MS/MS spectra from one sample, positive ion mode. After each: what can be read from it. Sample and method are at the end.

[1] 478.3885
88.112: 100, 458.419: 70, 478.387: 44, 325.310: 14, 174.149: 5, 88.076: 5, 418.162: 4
Best ion formula, uncertain: C29H52NO4+. A better scan would help confirm this. Estimated probability 0.85. tR 5.2 min.
Peaks: 478.387 precursor; 325.310 C21H41O2+; 174.149 C9H20NO2+; 88.112 C5H14N+; 88.076 C4H10NO+

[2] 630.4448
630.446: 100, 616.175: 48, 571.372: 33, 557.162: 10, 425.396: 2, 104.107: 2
Best ion formula, uncertain: C32H66NNaO7P+. A better scan would help confirm this. tR 5.3 min.

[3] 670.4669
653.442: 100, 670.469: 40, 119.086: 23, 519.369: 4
Likely formula C40H60O7 ([M+NH4]+, ion C40H64NO7+). Estimated probability 0.78. tR 5.4 min.
Peaks: 670.469 precursor; 653.442 C40H61O7+; 119.086 C9H11+
Structure candidates for C40H60O7 [M+NH4]+, most likely first: CCCCCCCCCCCCCCCCCC(=O)OCC(O)C1OC(c2ccc(C)cc2)OC2COC(c3ccc(C)cc3)OC21 (0.30); CCCCCCCCCCCCCCCCCC(=O)OCC(O)C1OC(c2ccc(C)c(C)c2)OC2COC(c3ccccc3)OC21 (in silico) (0.03); CCCCCCCCCCCCCCCC(=O)OCC(O)C1OC(c2ccc(CC)cc2)OC2COC(c3ccc(CC)cc3)OC21 (in silico) (0.03); not listed (0.64)

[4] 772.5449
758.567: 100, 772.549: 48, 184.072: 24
Best ion formula, uncertain: C42H79NO9P+. A better scan would help confirm this. Much of the strong signal is not assigned to this ion. tR 5.5 min.

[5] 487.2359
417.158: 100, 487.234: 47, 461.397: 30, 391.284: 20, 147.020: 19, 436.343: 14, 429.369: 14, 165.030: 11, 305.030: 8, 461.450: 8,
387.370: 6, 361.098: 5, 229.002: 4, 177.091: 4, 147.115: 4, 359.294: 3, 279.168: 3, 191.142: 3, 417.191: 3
Best ion formula, uncertain: C24H41O6P2+. Estimated probability 0.69. tR 5.2 min.
Peaks: 487.234 precursor; 417.158 C19H31O6P2+; 361.098 C15H23O6P2+; 229.002 C5H11O6P2+; 147.020 C5H8O3P+
Structure candidates for C24H40O6P2 [M+H]+, most likely first: CC(C)(C)COP1OCC2(CO1)COP(Oc1ccc(C(C)(C)C)cc1C(C)(C)C)OC2 (in silico) (0.18); not listed (0.82)

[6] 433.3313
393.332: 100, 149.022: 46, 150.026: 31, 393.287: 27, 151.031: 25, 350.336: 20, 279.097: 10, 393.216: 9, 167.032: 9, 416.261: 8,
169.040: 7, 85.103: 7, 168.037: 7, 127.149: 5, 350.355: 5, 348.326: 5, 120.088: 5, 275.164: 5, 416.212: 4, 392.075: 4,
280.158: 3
Best ion formula, uncertain: C27H45O4+. Much of the strong signal is not assigned to this ion. tR 5.1 min.

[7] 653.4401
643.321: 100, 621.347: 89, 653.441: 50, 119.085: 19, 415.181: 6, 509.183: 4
Best ion formula, uncertain: C40H61O7+. Another ion of the same compound would help confirm this. Much of the strong signal is not assigned to this ion. tR 5.4 min.

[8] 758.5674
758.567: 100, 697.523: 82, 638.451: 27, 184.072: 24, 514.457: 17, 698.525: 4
Best ion formula, uncertain: C42H81NO8P+. A better scan would help confirm this. tR 5.2 min.

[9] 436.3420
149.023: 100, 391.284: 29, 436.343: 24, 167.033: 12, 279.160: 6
Likely formula C26H42O4 ([M+NH4]+, ion C26H46NO4+). Class: Benzene and substituted derivatives. A better scan would help confirm this. Estimated probability 0.88. tR 5.2 min.
Peaks: 436.343 precursor; 391.284 C24H39O4+; 279.160 C16H23O4+; 167.033 C8H7O4+; 149.023 C8H5O3+

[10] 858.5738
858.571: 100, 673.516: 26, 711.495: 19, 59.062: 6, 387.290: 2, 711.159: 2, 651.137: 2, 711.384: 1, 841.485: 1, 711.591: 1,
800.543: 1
Best ion formula, uncertain: C50H76N5O7+. Another ion of the same compound would help confirm this. Estimated probability 0.52. tR 5.2 min.
Peaks: 858.571 precursor; 711.591 C47H75N4O+; 387.290 C25H39O3+

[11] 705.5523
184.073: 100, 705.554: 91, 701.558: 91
Likely formula C38H77N2O7P ([M+H]+, ion C38H78N2O7P+). Estimated probability 0.80. tR 5.3 min.
Peaks: 705.554 precursor; 184.073 C5H15NO4P+

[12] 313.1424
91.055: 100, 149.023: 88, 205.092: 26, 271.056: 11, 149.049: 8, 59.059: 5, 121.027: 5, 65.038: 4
Likely Benzyl butyl phthalate, CCCCOC(=O)c1ccccc1C(=O)OCc1ccccc1 or a close isomer (C19H20O4, [M+H]+). Class: Benzene and substituted derivatives. Estimated probability 0.78. tR 5.2 min.
Peaks: 149.023 C8H5O3+; 91.055 C7H7+
Structure candidates for C19H20O4 [M+H]+, most likely first: Benzyl butyl phthalate, CCCCOC(=O)c1ccccc1C(=O)OCc1ccccc1 (0.43); not listed (0.57)

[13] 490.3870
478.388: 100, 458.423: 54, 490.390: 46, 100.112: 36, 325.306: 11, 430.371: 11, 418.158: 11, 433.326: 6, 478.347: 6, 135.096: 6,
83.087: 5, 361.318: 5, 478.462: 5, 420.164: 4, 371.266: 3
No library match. No formula scored well. Fragments with one fitting formula: 100.112 C6H14N+, 83.087 C6H11+. tR 5.2 min.

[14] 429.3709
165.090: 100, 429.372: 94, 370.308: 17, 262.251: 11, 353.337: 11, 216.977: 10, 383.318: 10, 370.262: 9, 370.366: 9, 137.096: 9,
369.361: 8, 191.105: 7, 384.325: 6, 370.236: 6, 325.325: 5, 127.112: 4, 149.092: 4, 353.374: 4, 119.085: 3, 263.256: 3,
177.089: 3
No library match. Ranked ion formulas (unconfirmed): C29H49O2+, score 0.34. tR 5.3 min.

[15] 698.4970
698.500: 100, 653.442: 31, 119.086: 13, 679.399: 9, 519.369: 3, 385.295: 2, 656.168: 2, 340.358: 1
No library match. Ranked ion formulas (unconfirmed): C42H68NO7+, score 0.16. Mass differences fit C2H7N to 653.442. Fragments with one fitting formula: 119.086 C9H11+. tR 5.4 min.

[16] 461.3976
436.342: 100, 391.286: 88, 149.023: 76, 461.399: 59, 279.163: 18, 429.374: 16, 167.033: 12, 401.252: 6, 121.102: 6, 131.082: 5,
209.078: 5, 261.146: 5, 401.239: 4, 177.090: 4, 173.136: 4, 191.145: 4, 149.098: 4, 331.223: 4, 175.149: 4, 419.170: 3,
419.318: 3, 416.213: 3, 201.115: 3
Best ion formula, uncertain: C30H53O3+. A better scan would help confirm this. Much of the strong signal is not assigned to this ion. tR 5.2 min.

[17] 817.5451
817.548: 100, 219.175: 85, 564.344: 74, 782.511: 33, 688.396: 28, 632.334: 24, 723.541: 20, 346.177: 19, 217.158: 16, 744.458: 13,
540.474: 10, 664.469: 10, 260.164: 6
Likely formula C48H69N3O7 ([M+NH4]+, ion C48H73N4O7+). Class: Benzene and substituted derivatives. Estimated probability 0.74. tR 5.3 min.
Peaks: 817.548 precursor; 782.511 C48H68N3O6+; 744.458 C44H62N3O7+; 688.396 C40H54N3O7+; 632.334 C36H46N3O7+; 564.344 C33H46N3O5+; 346.177 C18H24N3O4+; 260.164 C16H22NO2+; 219.175 C15H23O+; 217.158 C15H21O+
Structure candidates for C48H69N3O7 [M+NH4]+, most likely first: CC(C)(C)c1cc(Cn2c(=O)n(Cc3cc(C(C)(C)C)c(O)c(C(C)(C)C)c3)c(=O)n(C(O)c3cc(C(C)(C)C)c(O)c(C(C)(C)C)c3)c2=O)cc(C(C)(C)C)c1O (in silico) (0.12); CC(C)(C)c1cc(Cn2c(=O)n(Cc3cc(C(C)(C)C)c(O)c(C(C)(C)C)c3)c(=O)n(Cc3cc(C(C)(C)C)c(O)c(C(C)(C)CO)c3)c2=O)cc(C(C)(C)C)c1O (in silico) (0.04); not listed (0.84)

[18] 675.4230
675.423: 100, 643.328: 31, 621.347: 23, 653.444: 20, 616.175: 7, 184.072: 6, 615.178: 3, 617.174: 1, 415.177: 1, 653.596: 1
Best ion formula, uncertain: C40H60NaO7+. Another ion of the same compound would help confirm this. tR 5.5 min.

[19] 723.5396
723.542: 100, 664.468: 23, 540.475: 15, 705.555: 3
Likely formula C39H77N2O6P ([M+Na]+, ion C39H77N2NaO6P+). Class: Sphingolipids. Estimated probability 0.84. tR 5.3 min.
Peaks: 723.542 precursor; 664.468 C36H68NNaO6P+

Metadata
Species: Mus musculus
Preparation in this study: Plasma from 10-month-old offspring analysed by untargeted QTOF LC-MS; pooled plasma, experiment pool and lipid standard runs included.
Run details: material: plasma; time: 10 months; treatment: maternal Mediterranean diet plus BPA
Study: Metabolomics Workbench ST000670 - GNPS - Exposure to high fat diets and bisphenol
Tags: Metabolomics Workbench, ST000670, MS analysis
